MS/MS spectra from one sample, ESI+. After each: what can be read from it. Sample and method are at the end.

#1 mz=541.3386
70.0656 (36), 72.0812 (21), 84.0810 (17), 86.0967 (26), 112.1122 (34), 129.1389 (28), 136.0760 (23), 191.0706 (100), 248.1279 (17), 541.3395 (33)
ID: Ion C30H45N4O5+, likely [M+H]+ of C30H44N4O5; structure open. Observed at 2.5 min.
Candidates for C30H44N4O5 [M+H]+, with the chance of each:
COc1ccc(C=CC(=O)NCCCNCCCCNCCCNC(=O)CCc2ccc(O)cc2)cc1OC (in silico): 0.06
COc1ccc(C=CC(=O)NCCCNCCCCN(CCCN)C(=O)CCc2ccc(O)cc2)cc1OC (in silico): 0.04
other: 0.90
Peak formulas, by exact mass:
541.3395 = C30H45N4O5+ (precursor)
248.1279 = C14H18NO3+
191.0706 = C11H11O3+
136.0760 = C8H10NO+
129.1389 = C7H17N2+
112.1122 = C7H14N+
86.0967 = C5H12N+
84.0810 = C5H10N+
72.0812 = C4H10N+
70.0656 = C4H8N+

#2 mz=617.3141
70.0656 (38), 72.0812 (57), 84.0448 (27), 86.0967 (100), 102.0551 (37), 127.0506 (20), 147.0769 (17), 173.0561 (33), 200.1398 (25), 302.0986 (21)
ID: Best ion formula, uncertain: C26H45N6O11+. The call may need more than this one scan. Observed at 2.5 min.
Peak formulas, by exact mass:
302.0986 = C11H16N3O7+
200.1398 = C9H18N3O2+
173.0561 = C6H9N2O4+
147.0769 = C5H11N2O3+
127.0506 = C5H7N2O2+
102.0551 = C4H8NO2+
86.0967 = C5H12N+
84.0448 = C4H6NO+
72.0812 = C4H10N+
70.0656 = C4H8N+

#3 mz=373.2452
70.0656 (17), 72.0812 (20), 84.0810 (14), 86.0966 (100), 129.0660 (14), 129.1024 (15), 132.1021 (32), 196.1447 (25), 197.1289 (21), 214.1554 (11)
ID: [M+H]+ of C17H32N4O5; a weak lead is Gln-Leu-Ile, CCC(C)C(NC(=O)C(CC(C)C)NC(=O)C(N)CCC(N)=O)C(=O)O or something close to it. Observed at 2.5 min.
Candidates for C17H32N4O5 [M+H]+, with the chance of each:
Gln-Ile-Leu, CCC(C)C(NC(=O)C(N)CCC(N)=O)C(=O)NC(CC(C)C)C(=O)O: 0.08
Gln-Leu-Ile, CCC(C)C(NC(=O)C(CC(C)C)NC(=O)C(N)CCC(N)=O)C(=O)O: 0.05
Gln-Leu-Leu, CC(C)CC(NC(=O)C(CC(C)C)NC(=O)C(N)CCC(N)=O)C(=O)O: 0.05
other: 0.82
Peak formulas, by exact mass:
214.1554 = C10H20N3O2+
197.1289 = C10H17N2O2+
196.1447 = C10H18N3O+
132.1021 = C6H14NO2+
129.0660 = C5H9N2O2+
86.0966 = C5H12N+
84.0810 = C5H10N+
72.0812 = C4H10N+
70.0656 = C4H8N+

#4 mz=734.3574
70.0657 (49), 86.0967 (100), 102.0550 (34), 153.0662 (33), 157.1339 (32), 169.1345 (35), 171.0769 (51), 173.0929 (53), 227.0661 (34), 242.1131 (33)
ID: Ion C30H52N7O14+, likely [M+H]+ of C30H51N7O14; structure open. Observed at 2.5 min.
Peak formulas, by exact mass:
242.1131 = C10H16N3O4+
227.0661 = C9H11N2O5+
173.0929 = C7H13N2O3+
171.0769 = C7H11N2O3+
169.1345 = C9H17N2O+
157.1339 = C8H17N2O+
153.0662 = C7H9N2O2+
102.0550 = C4H8NO2+
86.0967 = C5H12N+
70.0657 = C4H8N+

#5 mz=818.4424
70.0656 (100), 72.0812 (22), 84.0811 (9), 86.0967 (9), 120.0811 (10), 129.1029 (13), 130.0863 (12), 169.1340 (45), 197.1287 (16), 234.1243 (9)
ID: [M+H]+ of C38H59N9O11; a weak lead is CC(C)C(N)C(=O)NC(CC(=O)O)C(=O)N1CCCC1C(=O)NC(C(=O)NC(CC(N)=O)C(=O)NC(Cc1ccccc1)C(=O)NC(CCCCN)C(=O)O)C(C)C or something close to it. Observed at 2.5 min.
Candidates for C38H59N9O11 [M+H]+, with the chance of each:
CC(C)C(N)C(=O)NC(CC(=O)O)C(=O)N1CCCC1C(=O)NC(C(=O)NC(CC(N)=O)C(=O)NC(Cc1ccccc1)C(=O)NC(CCCCN)C(=O)O)C(C)C: 0.61
other: 0.39
Peak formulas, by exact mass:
234.1243 = C12H16N3O2+
197.1287 = C10H17N2O2+
169.1340 = C9H17N2O+
130.0863 = C6H12NO2+
120.0811 = C8H10N+
86.0967 = C5H12N+
84.0811 = C5H10N+
72.0812 = C4H10N+
70.0656 = C4H8N+

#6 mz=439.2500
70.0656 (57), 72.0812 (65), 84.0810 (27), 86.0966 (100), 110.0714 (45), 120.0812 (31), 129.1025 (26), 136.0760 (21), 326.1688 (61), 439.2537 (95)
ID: By mass alone: 136.0760 C8H10NO+, 120.0812 C8H10N+, 110.0714 C5H8N3+, 86.0966 C5H12N+, 84.0810 C5H10N+, 72.0812 C4H10N+, 70.0656 C4H8N+. Often a marker: 136.0760 (tyrosine immonium), 120.0812 (phenylalanine immonium), 110.0714 (histidine immonium); isomers are possible. No confident formula. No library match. Observed at 2.5 min.

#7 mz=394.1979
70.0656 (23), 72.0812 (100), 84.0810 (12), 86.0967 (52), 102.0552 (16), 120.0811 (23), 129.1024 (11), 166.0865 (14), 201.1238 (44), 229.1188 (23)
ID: [M+H]+ of C19H27N3O6; a weak lead is Val-Glu-Phe, CC(C)C(N)C(=O)NC(CCC(=O)O)C(=O)NC(Cc1ccccc1)C(=O)O or something close to it. Observed at 2.5 min.
Candidates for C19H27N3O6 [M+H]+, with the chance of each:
Val-Glu-Phe, CC(C)C(N)C(=O)NC(CCC(=O)O)C(=O)NC(Cc1ccccc1)C(=O)O: 0.70
other: 0.30
Peak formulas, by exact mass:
229.1188 = C10H17N2O4+
201.1238 = C9H17N2O3+
166.0865 = C9H12NO2+
120.0811 = C8H10N+
102.0552 = C4H8NO2+
86.0967 = C5H12N+
84.0810 = C5H10N+
72.0812 = C4H10N+
70.0656 = C4H8N+

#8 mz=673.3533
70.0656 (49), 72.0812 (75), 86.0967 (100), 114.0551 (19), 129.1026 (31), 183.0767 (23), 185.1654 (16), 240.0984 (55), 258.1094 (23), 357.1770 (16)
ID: Best ion formula, uncertain: C28H49N8O11+. Observed at 2.5 min.
Peak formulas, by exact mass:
240.0984 = C10H14N3O4+
185.1654 = C10H21N2O+
183.0767 = C8H11N2O3+
114.0551 = C5H8NO2+
86.0967 = C5H12N+
72.0812 = C4H10N+
70.0656 = C4H8N+

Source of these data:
Source: Mus musculus
Mass spectrometer: Q Exactive
Study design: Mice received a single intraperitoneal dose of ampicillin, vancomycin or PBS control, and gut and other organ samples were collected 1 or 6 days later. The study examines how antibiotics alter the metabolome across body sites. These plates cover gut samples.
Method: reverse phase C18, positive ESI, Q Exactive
Extract: methanol-water (1:1)
Material: caecum
Data set: ABX 3D Mouse Plates 1-16
Tags: 3DMouse
